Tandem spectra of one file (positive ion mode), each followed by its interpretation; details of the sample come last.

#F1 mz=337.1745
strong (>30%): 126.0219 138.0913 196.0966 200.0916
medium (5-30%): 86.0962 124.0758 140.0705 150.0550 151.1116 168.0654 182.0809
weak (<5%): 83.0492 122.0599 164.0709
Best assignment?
Ion formula probably C17H25N2O5+. This ion alone may not settle the call. Estimated probability 0.83. RT 3.2 min.
Peaks: 83.0492 C5H7O+; 86.0962 C5H12N+; 122.0599 C7H8NO+; 124.0758 C7H10NO+; 138.0913 C8H12NO+; 140.0705 C7H10NO2+; 150.0550 C8H8NO2+; 151.1116 C10H15O+; 164.0709 C9H10NO2+; 168.0654 C8H10NO3+; 182.0809 C9H12NO3+; 196.0966 C10H14NO3+; 200.0916 C9H14NO4+

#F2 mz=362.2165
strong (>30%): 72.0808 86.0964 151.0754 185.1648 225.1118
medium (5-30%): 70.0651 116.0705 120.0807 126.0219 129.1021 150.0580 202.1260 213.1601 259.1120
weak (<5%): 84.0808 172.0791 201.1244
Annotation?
C17H32NO7+; most likely C17H31NO7 as [M+H]+. No structure assigned. This scan alone may not settle the call. Estimated probability 0.74. RT 3.0 min.
Peaks: 70.0651 C4H8N+; 72.0808 C4H10N+; 84.0808 C5H10N+; 86.0964 C5H12N+; 116.0705 C5H10NO2+; 120.0807 C8H10N+; 151.0754 C9H11O2+

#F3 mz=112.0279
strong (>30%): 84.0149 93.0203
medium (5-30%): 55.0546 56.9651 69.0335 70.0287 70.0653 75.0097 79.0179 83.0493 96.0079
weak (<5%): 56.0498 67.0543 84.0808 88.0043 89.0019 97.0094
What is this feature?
Fragments with one fitting formula: 96.0079 C4H2NO2+, 70.0287 C3H4NO+. RT 3.0 min.

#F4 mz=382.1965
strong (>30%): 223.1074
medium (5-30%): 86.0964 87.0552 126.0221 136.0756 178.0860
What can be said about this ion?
[M+H]+ of C18H27N3O6; a weak lead is Ser-Tyr-Ile, CCC(C)C(NC(=O)C(Cc1ccc(O)cc1)NC(=O)C(N)CO)C(=O)O or something close to it. Estimated probability 0.52. RT 3.0 min.
Peaks: 86.0964 C5H12N+; 87.0552 C3H7N2O+; 136.0756 C8H10NO+; 178.0860 C10H12NO2+; 223.1074 C11H15N2O3+
Possible structures for C18H27N3O6 [M+H]+ (probability): Ser-Tyr-Ile, CCC(C)C(NC(=O)C(Cc1ccc(O)cc1)NC(=O)C(N)CO)C(=O)O: 0.18; Ser-Tyr-Leu, CC(C)CC(NC(=O)C(Cc1ccc(O)cc1)NC(=O)C(N)CO)C(=O)O: 0.13; not listed: 0.69

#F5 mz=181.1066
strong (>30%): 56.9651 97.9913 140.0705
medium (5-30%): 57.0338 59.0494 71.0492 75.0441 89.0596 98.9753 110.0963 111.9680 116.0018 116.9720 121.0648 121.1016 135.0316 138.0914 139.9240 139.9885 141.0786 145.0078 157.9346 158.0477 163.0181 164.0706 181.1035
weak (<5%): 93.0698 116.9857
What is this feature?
C7H17O5+; most likely C7H16O5 as [M+H]+. No structure assigned. Much of the strong signal is not assigned to this ion. RT 3.1 min.

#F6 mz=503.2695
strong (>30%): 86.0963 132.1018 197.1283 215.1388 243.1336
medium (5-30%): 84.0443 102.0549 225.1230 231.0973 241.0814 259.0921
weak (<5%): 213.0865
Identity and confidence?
[M+H]+ of C22H38N4O9; a weak lead is CC(C)CC(N)C(=O)NC(CCC(=O)O)C(=O)NC(CCC(=O)O)C(=O)NC(CC(C)C)C(=O)O or something close to it. Likely class: Polypeptides. Estimated probability 0.52. RT 3.1 min.
Peaks: 84.0443 C4H6NO+; 86.0963 C5H12N+; 102.0549 C4H8NO2+; 132.1018 C6H14NO2+; 197.1283 C10H17N2O2+; 213.0865 C9H13N2O4+; 215.1388 C10H19N2O3+; 225.1230 C11H17N2O3+; 231.0973 C9H15N2O5+; 241.0814 C10H13N2O5+; 243.1336 C11H19N2O4+; 259.0921 C10H15N2O6+
Possible structures for C22H38N4O9 [M+H]+ (probability): CC(C)CC(N)C(=O)NC(CCC(=O)O)C(=O)NC(CCC(=O)O)C(=O)NC(CC(C)C)C(=O)O: 0.34; not listed: 0.66

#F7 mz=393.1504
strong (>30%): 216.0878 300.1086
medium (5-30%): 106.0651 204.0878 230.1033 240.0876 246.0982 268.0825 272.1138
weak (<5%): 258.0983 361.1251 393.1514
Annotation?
[M+H]+ of C16H20N6O6; best candidate, uncertain: COC(=O)NC(C(=O)OC)C(O)Cc1c(C)nc2n(C)c3nc[nH]c3c(=O)n12. Likely class: Carboxylic acids and derivatives. Estimated probability 0.66. RT 2.9 min.
Peaks: 106.0651 C7H8N+; 204.0878 C9H10N5O+; 216.0878 C10H10N5O+; 230.1033 C11H12N5O+; 240.0876 C12H10N5O+; 246.0982 C11H12N5O2+; 258.0983 C12H12N5O2+; 268.0825 C13H10N5O2+; 272.1138 C13H14N5O2+; 300.1086 C14H14N5O3+; 361.1251 C15H17N6O5+; 393.1514 precursor
Possible structures for C16H20N6O6 [M+H]+ (probability): COC(=O)NC(C(=O)OC)C(O)Cc1c(C)nc2n(C)c3nc[nH]c3c(=O)n12: 0.66; COC(=O)NC(CC(O)c1c(C)nc2n(C)c3nc[nH]c3c(=O)n12)C(=O)OC (in silico): 0.03; not listed: 0.31

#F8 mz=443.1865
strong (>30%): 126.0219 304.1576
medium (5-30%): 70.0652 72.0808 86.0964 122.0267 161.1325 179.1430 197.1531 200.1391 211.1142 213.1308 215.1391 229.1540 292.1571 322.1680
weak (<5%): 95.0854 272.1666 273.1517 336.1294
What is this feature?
Fragments with one fitting formula: 161.1325 C12H17+, 86.0964 C5H12N+, 72.0808 C4H10N+, 70.0652 C4H8N+. Possible markers: 86.0964 (leucine or isoleucine immonium), 70.0652 (proline immonium). Formula candidates: C17H35N2O7S2+ (93% of fragment height). RT 3.1 min.

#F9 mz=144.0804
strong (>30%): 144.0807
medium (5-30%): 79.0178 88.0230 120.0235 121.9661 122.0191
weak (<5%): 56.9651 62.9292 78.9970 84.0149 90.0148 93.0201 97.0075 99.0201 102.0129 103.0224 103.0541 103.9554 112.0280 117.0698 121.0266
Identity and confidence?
Ion formula probably C10H10N+. Possibly formed in the source. RT 3.0 min.

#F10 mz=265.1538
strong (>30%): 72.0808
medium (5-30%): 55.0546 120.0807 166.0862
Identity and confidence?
Likely Valylphenylalanine, CC(C)C(N)C(=O)NC(Cc1ccccc1)C(=O)O or a close isomer (C14H20N2O3, [M+H]+). Likely class: Carboxylic acids and derivatives. Estimated probability 0.77. RT 3.0 min.
Peaks: 55.0546 C4H7+; 72.0808 C4H10N+; 120.0807 C8H10N+; 166.0862 C9H12NO2+
Possible structures for C14H20N2O3 [M+H]+ (probability): Valylphenylalanine, CC(C)C(N)C(=O)NC(Cc1ccccc1)C(=O)O: 0.77; not listed: 0.23

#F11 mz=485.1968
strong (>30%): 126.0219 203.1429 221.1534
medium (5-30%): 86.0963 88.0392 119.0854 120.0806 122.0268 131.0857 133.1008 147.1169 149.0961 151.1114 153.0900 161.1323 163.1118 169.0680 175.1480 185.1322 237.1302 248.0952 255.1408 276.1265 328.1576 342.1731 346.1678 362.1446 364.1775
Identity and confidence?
Fragments with one fitting formula: 163.1118 C11H15O+, 161.1323 C12H17+, 151.1114 C10H15O+, 149.0961 C10H13O+, 147.1169 C11H15+, 133.1008 C10H13+, 131.0857 C10H11+, 120.0806 C8H10N+, 119.0854 C9H11+, 88.0392 C3H6NO2+, 86.0963 C5H12N+. RT 3.0 min.

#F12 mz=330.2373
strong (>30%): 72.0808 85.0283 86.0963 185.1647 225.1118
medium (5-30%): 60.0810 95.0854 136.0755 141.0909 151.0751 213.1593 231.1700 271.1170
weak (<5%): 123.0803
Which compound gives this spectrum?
C16H32N3O4+; most likely C16H31N3O4 as [M+H]+. No structure assigned. Estimated probability 0.94. RT 3.1 min.
Peaks: 60.0810 C3H10N+; 72.0808 C4H10N+; 85.0283 C4H5O2+; 86.0963 C5H12N+; 95.0854 C7H11+; 123.0803 C8H11O+; 136.0755 C8H10NO+; 141.0909 C8H13O2+; 151.0751 C9H11O2+; 185.1647 C10H21N2O+; 213.1593 C11H21N2O2+; 231.1700 C11H23N2O3+
Possible structures for C16H31N3O4 [M+H]+ (probability): Leu-Val-Val, CC(C)CC(N)C(=O)NC(C(=O)NC(C(=O)O)C(C)C)C(C)C: 0.11; Ile-Val-Val, CCC(C)C(N)C(=O)NC(C(=O)NC(C(=O)O)C(C)C)C(C)C: 0.05; Val-Ile-Val, CCC(C)C(NC(=O)C(N)C(C)C)C(=O)NC(C(=O)O)C(C)C: 0.05; Val-Leu-Val, CC(C)CC(NC(=O)C(N)C(C)C)C(=O)NC(C(=O)O)C(C)C: 0.03; not listed: 0.76

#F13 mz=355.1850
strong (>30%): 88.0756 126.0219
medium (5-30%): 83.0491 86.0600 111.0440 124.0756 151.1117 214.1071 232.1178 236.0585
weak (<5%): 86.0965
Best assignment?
C17H27N2O6+; most likely C17H26N2O6 as [M+H]+. No structure assigned. This scan alone may not settle the call. Estimated probability 0.85. RT 3.1 min.
Peaks: 83.0491 C5H7O+; 86.0600 C4H8NO+; 86.0965 C5H12N+; 88.0756 C4H10NO+; 111.0440 C6H7O2+; 124.0756 C7H10NO+; 151.1117 C10H15O+; 214.1071 C10H16NO4+; 232.1178 C10H18NO5+

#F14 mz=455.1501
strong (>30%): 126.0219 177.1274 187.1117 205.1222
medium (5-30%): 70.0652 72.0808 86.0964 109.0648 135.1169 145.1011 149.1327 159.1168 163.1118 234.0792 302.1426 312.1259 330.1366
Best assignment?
Fragments with one fitting formula: 163.1118 C11H15O+, 159.1168 C12H15+, 149.1327 C11H17+, 145.1011 C11H13+, 135.1169 C10H15+, 109.0648 C7H9O+, 86.0964 C5H12N+, 72.0808 C4H10N+, 70.0652 C4H8N+. Formula candidates: C17H31N2O8S2+ (100% of fragment height). RT 3.0 min.

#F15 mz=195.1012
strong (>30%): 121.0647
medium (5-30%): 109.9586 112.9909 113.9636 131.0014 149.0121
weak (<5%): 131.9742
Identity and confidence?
Fragments with one fitting formula: 121.0647 C8H9O+. Formula candidates: C11H15O3+ (42% of fragment height). RT 3.0 min.

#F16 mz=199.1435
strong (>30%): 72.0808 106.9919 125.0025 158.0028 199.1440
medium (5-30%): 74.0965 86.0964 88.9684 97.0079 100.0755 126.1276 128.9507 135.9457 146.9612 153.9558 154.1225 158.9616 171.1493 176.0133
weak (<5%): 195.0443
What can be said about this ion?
Ion formula probably C10H19N2O2+. RT 3.0 min.

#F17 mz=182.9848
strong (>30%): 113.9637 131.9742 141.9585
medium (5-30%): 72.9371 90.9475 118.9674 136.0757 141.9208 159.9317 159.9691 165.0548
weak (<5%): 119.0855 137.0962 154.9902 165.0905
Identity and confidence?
Likely inorganic or metal-containing ion. Estimated probability 0.80. RT 3.1 min.

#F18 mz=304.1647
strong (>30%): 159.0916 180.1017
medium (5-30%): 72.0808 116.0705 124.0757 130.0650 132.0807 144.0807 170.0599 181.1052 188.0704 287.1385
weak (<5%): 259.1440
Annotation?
Likely Val-trp, CC(C)C(N)C(=O)NC(Cc1c[nH]c2ccccc12)C(=O)O or a close isomer (C16H21N3O3, [M+H]+). Estimated probability 0.78. RT 3.1 min.
Peaks: 72.0808 C4H10N+; 116.0705 C5H10NO2+; 124.0757 C7H10NO+; 130.0650 C9H8N+; 132.0807 C9H10N+; 144.0807 C10H10N+; 159.0916 C10H11N2+; 170.0599 C11H8NO+; 180.1017 C10H14NO2+; 188.0704 C11H10NO2+; 259.1440 C15H19N2O2+; 287.1385 C16H19N2O3+
Possible structures for C16H21N3O3 [M+H]+ (probability): tryptophylvaline, CC(C)C(NC(=O)C(N)Cc1c[nH]c2ccccc12)C(=O)O: 0.16; Val-trp, CC(C)C(N)C(=O)NC(Cc1c[nH]c2ccccc12)C(=O)O: 0.13; not listed: 0.71

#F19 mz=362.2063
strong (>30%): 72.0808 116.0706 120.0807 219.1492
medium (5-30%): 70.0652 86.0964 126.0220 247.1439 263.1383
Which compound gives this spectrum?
C19H28N3O4+; most likely C19H27N3O4 as [M+H]+. No structure assigned. Estimated probability 0.88. RT 3.1 min.
Peaks: 70.0652 C4H8N+; 72.0808 C4H10N+; 86.0964 C5H12N+; 116.0706 C5H10NO2+; 120.0807 C8H10N+; 219.1492 C13H19N2O+; 247.1439 C14H19N2O2+; 263.1383 C14H19N2O3+
Possible structures for C19H27N3O4 [M+H]+ (probability): Val-Phe-Pro, CC(C)C(N)C(=O)NC(Cc1ccccc1)C(=O)N1CCCC1C(=O)O: 0.43; not listed: 0.57

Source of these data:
Source: Panthera pardus
Acquired on: Q Exactive
Run details: material: feces; extract: 50% methanol; method: LC-MS/MS, Q Exactive, DDA
Dataset: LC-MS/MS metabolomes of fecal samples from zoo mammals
